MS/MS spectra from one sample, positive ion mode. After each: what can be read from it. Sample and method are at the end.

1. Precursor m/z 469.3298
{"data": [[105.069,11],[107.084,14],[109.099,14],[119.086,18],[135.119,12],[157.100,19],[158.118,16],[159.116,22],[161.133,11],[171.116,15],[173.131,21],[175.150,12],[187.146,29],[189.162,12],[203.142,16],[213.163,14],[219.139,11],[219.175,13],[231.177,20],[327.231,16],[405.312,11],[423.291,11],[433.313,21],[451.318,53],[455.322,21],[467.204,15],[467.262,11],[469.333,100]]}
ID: Composition C30H45O4+; not identified further. It comes off at 292 s.

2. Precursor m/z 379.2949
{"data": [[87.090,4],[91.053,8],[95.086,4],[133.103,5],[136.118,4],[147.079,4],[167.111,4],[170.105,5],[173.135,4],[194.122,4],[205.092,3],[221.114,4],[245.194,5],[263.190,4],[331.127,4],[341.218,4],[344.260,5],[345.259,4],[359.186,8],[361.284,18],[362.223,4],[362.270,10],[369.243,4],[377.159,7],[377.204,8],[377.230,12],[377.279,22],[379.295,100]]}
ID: Best ion formula, uncertain: C22H39N2O3+. It comes off at 296 s.

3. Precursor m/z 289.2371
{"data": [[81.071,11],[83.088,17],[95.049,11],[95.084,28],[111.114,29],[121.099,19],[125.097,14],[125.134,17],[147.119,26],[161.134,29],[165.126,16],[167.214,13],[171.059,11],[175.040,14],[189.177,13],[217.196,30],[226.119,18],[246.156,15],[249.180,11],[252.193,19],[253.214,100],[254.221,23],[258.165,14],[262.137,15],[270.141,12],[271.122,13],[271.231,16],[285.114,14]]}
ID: Best ion formula, uncertain: C16H33O4+. Much of the strong signal is not assigned to this ion. It comes off at 301 s.

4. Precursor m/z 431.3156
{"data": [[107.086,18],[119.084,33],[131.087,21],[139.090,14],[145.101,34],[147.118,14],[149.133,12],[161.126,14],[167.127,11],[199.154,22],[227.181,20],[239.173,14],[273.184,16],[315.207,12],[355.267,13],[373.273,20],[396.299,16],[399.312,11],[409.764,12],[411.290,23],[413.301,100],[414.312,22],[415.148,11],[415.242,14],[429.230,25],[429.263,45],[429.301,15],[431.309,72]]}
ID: By mass alone: 149.133 C11H17+, 145.101 C11H13+. It comes off at 296 s.

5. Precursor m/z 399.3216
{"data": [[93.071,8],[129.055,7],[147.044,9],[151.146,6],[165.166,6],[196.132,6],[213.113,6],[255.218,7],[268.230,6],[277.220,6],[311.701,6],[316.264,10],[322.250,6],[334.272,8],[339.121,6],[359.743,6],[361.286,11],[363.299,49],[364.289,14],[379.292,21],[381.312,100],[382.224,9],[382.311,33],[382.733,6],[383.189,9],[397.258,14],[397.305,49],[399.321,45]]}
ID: C22H43N2O4+; most likely C22H42N2O4 as [M+H]+. No structure assigned. It comes off at 301 s.

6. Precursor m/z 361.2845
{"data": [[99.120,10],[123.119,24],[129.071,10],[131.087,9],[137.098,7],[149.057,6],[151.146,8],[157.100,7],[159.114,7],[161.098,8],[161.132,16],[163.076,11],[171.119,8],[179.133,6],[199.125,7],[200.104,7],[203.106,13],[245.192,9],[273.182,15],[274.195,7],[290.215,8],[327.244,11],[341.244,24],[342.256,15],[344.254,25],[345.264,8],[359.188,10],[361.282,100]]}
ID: By mass alone: 161.132 C12H17+, 157.100 C12H13+. It comes off at 306 s.

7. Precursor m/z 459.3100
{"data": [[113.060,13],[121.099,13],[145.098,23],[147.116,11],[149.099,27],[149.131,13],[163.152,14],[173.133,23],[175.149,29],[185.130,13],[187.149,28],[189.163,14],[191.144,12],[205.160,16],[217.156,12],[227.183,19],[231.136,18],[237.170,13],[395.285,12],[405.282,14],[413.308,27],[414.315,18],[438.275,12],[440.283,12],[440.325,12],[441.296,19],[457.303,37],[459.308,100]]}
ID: Composition C28H43O5+; not identified further. It comes off at 305 s.

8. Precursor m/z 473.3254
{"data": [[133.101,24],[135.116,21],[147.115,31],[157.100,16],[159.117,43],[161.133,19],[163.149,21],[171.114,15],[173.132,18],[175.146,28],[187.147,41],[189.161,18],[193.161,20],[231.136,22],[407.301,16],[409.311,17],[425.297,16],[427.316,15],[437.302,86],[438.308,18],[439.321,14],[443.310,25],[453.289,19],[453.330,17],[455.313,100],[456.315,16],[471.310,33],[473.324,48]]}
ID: C29H45O5+; most likely C29H44O5 as [M+H]+. No structure assigned. It comes off at 296 s.

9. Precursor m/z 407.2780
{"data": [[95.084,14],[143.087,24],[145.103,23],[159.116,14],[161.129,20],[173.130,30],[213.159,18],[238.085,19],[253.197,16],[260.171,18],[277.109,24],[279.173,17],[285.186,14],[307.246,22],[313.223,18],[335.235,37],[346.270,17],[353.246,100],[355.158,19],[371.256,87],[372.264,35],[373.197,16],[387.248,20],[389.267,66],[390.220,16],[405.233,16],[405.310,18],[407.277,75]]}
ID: C24H39O5+; most likely C24H38O5 as [M+H]+. No structure assigned. It comes off at 311 s.

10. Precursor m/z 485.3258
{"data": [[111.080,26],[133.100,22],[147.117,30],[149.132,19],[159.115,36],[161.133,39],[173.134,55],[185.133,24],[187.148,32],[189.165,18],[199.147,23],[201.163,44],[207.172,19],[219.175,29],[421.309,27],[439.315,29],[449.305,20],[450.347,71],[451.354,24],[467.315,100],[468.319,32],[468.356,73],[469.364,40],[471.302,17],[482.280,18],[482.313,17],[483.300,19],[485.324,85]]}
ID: Composition C30H45O5+; not identified further. It comes off at 303 s.

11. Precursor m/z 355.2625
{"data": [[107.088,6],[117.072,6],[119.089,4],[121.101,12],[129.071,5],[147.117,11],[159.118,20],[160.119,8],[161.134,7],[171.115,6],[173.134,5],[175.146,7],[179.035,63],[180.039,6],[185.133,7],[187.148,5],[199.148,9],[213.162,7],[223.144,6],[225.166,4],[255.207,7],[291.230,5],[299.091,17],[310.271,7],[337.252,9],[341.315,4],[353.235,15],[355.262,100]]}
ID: Best ion formula, uncertain: C24H35O2+. It comes off at 312 s.

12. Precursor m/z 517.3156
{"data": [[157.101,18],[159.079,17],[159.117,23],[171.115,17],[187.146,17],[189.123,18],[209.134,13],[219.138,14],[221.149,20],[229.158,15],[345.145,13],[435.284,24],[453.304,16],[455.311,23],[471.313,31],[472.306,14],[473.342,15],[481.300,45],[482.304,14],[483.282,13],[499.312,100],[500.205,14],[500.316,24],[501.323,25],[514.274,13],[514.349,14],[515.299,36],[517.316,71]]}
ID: C30H45O7+; most likely C30H44O7 as [M+H]+. No structure assigned. It comes off at 297 s.

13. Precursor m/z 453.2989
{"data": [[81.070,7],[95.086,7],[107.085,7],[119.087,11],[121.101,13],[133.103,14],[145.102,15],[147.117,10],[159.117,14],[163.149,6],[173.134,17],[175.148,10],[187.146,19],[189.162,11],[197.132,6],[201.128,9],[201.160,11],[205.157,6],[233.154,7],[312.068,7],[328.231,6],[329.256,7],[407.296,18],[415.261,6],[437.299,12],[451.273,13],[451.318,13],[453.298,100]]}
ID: Best ion formula, uncertain: C29H41O4+. It comes off at 306 s.

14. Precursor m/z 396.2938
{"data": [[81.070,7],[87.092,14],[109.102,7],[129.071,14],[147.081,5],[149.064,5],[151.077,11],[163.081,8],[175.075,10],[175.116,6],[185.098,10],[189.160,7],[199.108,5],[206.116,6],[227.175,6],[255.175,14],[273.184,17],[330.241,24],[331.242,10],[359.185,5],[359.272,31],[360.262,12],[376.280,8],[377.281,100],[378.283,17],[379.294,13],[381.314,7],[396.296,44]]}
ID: C22H39N2O4+; most likely C22H38N2O4 as [M+H]+. No structure assigned. What was isolated is the M+1 isotope of that ion. (p = 0.72). It comes off at 297 s.

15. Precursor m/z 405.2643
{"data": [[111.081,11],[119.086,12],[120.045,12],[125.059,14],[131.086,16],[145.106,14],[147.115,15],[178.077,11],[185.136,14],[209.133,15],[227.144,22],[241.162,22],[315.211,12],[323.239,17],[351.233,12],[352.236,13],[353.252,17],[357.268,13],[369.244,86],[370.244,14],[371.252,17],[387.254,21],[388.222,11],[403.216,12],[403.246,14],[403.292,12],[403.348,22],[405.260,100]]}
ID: Neutral losses: H2O to 387.254, 2 H2O to 369.244, 3 H2O to 351.233. By mass alone: 131.086 C10H11+, 119.086 C9H11+, 111.081 C7H11O+. It comes off at 291 s.

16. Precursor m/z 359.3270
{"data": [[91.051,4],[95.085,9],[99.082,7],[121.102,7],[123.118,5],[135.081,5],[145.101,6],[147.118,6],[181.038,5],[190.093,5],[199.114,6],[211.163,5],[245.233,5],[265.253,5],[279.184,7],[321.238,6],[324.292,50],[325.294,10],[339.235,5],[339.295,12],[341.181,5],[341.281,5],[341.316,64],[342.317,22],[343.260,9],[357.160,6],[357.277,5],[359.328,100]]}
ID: Best ion formula, uncertain: C20H43N2O3+. A better scan would help confirm this. It comes off at 310 s.

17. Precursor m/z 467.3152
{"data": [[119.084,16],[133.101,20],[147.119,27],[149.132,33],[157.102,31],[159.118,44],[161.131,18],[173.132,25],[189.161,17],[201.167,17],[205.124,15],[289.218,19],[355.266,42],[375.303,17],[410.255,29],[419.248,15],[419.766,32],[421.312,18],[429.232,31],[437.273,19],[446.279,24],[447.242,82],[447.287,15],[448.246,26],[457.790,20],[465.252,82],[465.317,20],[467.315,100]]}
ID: Best ion formula, uncertain: C30H43O4+. Much of the strong signal is not assigned to this ion. It comes off at 302 s.

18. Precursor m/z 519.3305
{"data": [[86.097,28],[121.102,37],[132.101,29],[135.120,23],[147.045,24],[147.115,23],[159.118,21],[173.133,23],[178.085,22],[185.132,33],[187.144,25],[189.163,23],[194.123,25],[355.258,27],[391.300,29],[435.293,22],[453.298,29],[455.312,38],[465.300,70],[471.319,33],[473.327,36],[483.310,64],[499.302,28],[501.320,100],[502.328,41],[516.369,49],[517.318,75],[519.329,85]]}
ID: Neutral losses: H2O to 501.320, 2 H2O to 483.310, CH2O2 to 473.327, 3 H2O to 465.300. By mass alone: 121.102 C9H13+. It comes off at 293 s.

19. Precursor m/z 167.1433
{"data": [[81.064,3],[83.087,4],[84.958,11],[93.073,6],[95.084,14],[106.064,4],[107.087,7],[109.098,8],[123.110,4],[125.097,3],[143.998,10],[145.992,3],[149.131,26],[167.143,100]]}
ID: C11H19O+; most likely C11H18O as [M+H]+. No structure assigned. It comes off at 285 s.

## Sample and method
Species: Mus musculus
MS platform: maXis
Material: feces
Health: no IgA
Time: 4 months
Method: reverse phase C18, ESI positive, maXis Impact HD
Antibiotics: none
Strain: FVB
Extract: ethanol-water (9:1)
Treatment: normal chow diet
Dataset: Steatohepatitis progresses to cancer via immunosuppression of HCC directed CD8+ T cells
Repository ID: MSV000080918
